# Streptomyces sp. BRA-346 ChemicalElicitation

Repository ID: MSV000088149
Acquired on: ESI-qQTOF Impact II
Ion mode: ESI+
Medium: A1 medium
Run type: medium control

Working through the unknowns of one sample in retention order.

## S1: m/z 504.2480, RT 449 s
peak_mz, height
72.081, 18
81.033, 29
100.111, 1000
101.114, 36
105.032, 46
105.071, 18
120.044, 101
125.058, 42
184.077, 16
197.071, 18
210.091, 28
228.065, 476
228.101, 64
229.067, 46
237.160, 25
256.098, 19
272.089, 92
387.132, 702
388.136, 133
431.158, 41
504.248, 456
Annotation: Ion formula probably C29H34N3O5+. Estimated probability 0.51.
Fragment ions: 100.111 = C6H14N+; 105.032 = C7H5O+; 228.065 = C13H10NO3+; 228.101 = C14H14NO2+; 272.089 = C15H14NO4+; 387.132 = C23H19N2O4+; 431.158 = C25H23N2O5+; 504.248 = C29H34N3O5+ (precursor)

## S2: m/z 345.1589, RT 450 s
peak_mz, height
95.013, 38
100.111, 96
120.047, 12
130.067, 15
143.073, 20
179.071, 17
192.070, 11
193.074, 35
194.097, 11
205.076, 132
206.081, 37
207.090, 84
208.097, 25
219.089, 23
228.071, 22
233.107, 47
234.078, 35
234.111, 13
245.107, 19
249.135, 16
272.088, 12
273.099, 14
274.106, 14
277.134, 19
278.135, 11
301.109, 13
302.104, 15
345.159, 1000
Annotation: Ranked ion formulas (unconfirmed): C19H22FN2O3+, score 0.17. By mass alone: 100.111 C6H14N+, 95.013 C5H3O2+.

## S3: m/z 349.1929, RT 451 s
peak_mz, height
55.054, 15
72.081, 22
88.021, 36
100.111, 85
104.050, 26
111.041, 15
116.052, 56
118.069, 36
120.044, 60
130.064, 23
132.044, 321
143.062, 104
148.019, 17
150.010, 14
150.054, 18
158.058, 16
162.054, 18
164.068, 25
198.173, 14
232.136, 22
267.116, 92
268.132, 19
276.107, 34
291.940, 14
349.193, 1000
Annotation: Ranked ion formulas (unconfirmed): C19H29N2O2S+, score 0.22. By mass alone: 130.064 C9H8N+, 100.111 C6H14N+, 72.081 C4H10N+.

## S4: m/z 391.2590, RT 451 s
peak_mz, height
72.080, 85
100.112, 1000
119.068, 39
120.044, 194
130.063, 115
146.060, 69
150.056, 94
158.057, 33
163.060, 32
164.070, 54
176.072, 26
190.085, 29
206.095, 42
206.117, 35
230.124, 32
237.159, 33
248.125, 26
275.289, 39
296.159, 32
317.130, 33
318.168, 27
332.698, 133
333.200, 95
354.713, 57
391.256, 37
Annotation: Likely oxamarin, CCN(CC)CCOc1cc2oc(=O)cc(C)c2cc1OCCN(CC)CC (C22H34N2O4, [M+H]+). Estimated probability 0.72.
Fragment ions: 72.080 = C4H10N+; 100.112 = C6H14N+; 130.063 = C9H8N+; 146.060 = C9H8NO+; 164.070 = C9H10NO2+; 206.095 = C15H12N+; 391.256 = C22H35N2O4+ (precursor)
Structure candidates for C22H34N2O4 [M+H]+, most likely first: 0.72 oxamarin, CCN(CC)CCOc1cc2oc(=O)cc(C)c2cc1OCCN(CC)CC; 0.28 none of these

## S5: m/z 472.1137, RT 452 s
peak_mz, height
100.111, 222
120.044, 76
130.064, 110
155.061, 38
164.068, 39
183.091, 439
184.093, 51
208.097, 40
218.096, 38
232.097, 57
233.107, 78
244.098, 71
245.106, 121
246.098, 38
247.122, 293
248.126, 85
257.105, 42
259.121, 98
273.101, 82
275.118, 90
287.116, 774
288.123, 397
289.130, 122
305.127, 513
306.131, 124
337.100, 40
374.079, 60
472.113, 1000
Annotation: By mass alone: 130.064 C9H8N+, 100.111 C6H14N+.

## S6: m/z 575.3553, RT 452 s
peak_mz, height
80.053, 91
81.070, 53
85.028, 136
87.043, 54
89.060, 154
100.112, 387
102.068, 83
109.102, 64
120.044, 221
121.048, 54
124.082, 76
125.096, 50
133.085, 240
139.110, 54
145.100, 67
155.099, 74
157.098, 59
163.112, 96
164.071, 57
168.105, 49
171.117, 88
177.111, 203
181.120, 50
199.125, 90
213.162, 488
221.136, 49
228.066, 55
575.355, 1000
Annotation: By mass alone: 171.117 C13H15+, 163.112 C11H15O+, 145.100 C11H13+, 109.102 C8H13+, 100.112 C6H14N+, 89.060 C4H9O2+, 87.043 C4H7O2+, 85.028 C4H5O2+, 81.070 C6H9+. Often a marker: 89.060 (polyethylene glycol unit); isomers are possible.

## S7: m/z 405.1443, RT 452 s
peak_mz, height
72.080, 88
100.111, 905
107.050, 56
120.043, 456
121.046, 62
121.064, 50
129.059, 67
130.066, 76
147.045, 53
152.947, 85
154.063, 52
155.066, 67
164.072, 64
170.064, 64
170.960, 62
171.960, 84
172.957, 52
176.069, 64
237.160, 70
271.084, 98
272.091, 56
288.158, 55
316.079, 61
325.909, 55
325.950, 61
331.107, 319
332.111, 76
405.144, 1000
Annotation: By mass alone: 100.111 C6H14N+, 72.080 C4H10N+.

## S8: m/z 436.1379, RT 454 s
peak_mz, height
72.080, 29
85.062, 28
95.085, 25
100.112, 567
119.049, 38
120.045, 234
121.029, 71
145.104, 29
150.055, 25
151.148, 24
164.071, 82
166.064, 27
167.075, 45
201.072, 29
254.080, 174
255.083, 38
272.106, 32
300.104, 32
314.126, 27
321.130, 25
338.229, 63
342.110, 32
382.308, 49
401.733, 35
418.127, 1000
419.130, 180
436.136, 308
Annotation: Ranked ion formulas (unconfirmed): C21H26NO7S+, score 0.09. Losses from the precursor: H2O to 418.127. By mass alone: 100.112 C6H14N+.

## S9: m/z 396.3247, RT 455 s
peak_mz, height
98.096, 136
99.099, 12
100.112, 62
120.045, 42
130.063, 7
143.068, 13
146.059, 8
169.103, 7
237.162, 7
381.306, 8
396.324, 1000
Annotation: The ion is C27H42NO+. A better scan would help confirm this. Estimated probability 0.90.
Fragment ions: 98.096 = C6H12N+; 100.112 = C6H14N+; 130.063 = C9H8N+; 146.059 = C9H8NO+; 237.162 = C18H21+; 396.324 = C27H42NO+ (precursor)
Structure candidates for C27H41NO [M+H]+, most likely first: 0.07 CC1CCC(C(C)C2(C)CCC3C2=CCC2C3CC=C3C=C(O)CCC32C)NC1; 0.04 CC1CCC2C(C)C3CCC4C(=C3CN2C1)CC1C4CC=C2CC(O)CCC21C (in silico); 0.89 none of these

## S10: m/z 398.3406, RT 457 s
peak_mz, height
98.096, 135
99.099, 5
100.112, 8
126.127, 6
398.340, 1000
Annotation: Tentatively Solanidine, CC1CCC2C(C)C3C(CC4C5CC=C6CC(O)CCC6(C)C5CCC43C)N2C1 (C27H43NO, [M+H]+). Class: Steroids and steroid derivatives. Estimated probability 0.56.
Fragment ions: 98.096 = C6H12N+; 100.112 = C6H14N+; 126.127 = C8H16N+; 398.340 = C27H44NO+ (precursor)
Structure candidates for C27H43NO [M+H]+, most likely first: 0.56 Solanidine, CC1CCC2C(C)C3C(CC4C5CC=C6CC(O)CCC6(C)C5CCC43C)N2C1; 0.05 CC1=C2CC3C(CC=C4CC(O)CCC43C)C2CCC1C(C)C1CCC(C)CN1; 0.39 none of these

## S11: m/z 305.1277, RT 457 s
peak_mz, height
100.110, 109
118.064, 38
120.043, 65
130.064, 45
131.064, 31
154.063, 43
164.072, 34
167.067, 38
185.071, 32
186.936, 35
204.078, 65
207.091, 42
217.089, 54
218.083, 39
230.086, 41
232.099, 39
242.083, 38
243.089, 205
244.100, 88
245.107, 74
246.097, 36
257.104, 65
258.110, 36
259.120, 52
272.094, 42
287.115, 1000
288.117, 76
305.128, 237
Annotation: Ion formula probably C19H17N2O2+. Estimated probability 0.69.
Fragment ions: 130.064 = C9H8N+; 207.091 = C14H11N2+; 243.089 = C17H11N2+; 245.107 = C17H13N2+; 259.120 = C18H15N2+; 287.115 = C19H15N2O+; 305.128 = C19H17N2O2+ (precursor)

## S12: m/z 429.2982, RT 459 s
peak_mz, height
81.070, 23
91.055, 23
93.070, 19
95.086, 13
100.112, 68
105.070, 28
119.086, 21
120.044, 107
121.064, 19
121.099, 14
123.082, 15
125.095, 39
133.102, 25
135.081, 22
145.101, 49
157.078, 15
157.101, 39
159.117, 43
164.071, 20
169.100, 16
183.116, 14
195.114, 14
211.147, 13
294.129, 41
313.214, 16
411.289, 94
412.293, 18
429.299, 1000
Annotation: The ion is C27H41O4+. Estimated probability 0.97.
Fragment ions: 81.070 = C6H9+; 93.070 = C7H9+; 95.086 = C7H11+; 105.070 = C8H9+; 119.086 = C9H11+; 121.064 = C8H9O+; 121.099 = C9H13+; 125.095 = C8H13O+; 133.102 = C10H13+; 145.101 = C11H13+; 157.101 = C12H13+; 159.117 = C12H15+; 169.100 = C13H13+; 183.116 = C14H15+; 195.114 = C15H15+; 211.147 = C16H19+; 313.214 = C21H29O2+; 411.289 = C27H39O3+; 429.299 = C27H41O4+ (precursor)

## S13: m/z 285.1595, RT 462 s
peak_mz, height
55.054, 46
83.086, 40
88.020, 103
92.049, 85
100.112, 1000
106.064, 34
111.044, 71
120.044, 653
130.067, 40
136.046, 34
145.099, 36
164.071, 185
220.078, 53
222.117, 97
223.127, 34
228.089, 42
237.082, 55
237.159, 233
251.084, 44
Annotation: Ranked ion formulas (unconfirmed): C17H21N2O2+, score 0.52; C14H25N2O2S+, score 0.09. The first would be C17H20N2O2 as [M+H]+. If C17H21N2O2+: fragments: 164.071 C9H10NO2+, 111.044 C6H7O2+, 100.112 C6H14N+, 92.049 C6H6N+, 55.054 C4H7+.

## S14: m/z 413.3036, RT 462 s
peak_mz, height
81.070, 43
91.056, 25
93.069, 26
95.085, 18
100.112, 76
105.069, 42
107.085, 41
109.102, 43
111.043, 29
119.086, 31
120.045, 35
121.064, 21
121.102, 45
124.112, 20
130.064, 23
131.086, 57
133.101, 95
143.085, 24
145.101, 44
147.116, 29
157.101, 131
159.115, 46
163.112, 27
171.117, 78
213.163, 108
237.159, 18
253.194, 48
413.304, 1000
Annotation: C27H41O3+; most likely C27H40O3 as [M+H]+. No structure assigned. Estimated probability 0.73.
Fragment ions: 81.070 = C6H9+; 93.069 = C7H9+; 95.085 = C7H11+; 105.069 = C8H9+; 107.085 = C8H11+; 111.043 = C6H7O2+; 119.086 = C9H11+; 121.064 = C8H9O+; 121.102 = C9H13+; 131.086 = C10H11+; 133.101 = C10H13+; 143.085 = C11H11+; 145.101 = C11H13+; 147.116 = C11H15+; 157.101 = C12H13+; 159.115 = C12H15+; 171.117 = C13H15+; 213.163 = C16H21+; 253.194 = C19H25+; 413.304 = C27H41O3+ (precursor)
Structure candidates for C27H40O3 [M+H]+, most likely first: 0.32 Calcipotriol, C=C1C(=CC=C2CCCC3(C)C2CCC3C(C)C=CC(O)C2CC2)CC(O)CC1O; 0.15 spirost-4-en-3-one, CC1CCC2(OC1)OC1CC3C4CCC5=CC(=O)CCC5(C)C4CCC3(C)C1C2C; 0.06 CC1COC23OC4CC5C6CCC7CC(=O)CCC7(C)C6CCC5(C)C4C2(C)C3C1; 0.03 C=C1C(=CC=C2CCCC3(C)C2CCC3C(C)CC#CC(C)(C)O)CC(O)CC1O; 0.44 none of these

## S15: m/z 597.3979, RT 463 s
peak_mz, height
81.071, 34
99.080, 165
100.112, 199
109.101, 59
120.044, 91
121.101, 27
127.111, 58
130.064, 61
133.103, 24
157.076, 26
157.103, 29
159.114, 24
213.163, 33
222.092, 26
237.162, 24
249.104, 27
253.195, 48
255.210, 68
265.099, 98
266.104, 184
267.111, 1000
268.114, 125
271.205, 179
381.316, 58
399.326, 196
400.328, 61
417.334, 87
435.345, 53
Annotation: By mass alone: 130.064 C9H8N+, 109.101 C8H13+, 100.112 C6H14N+.
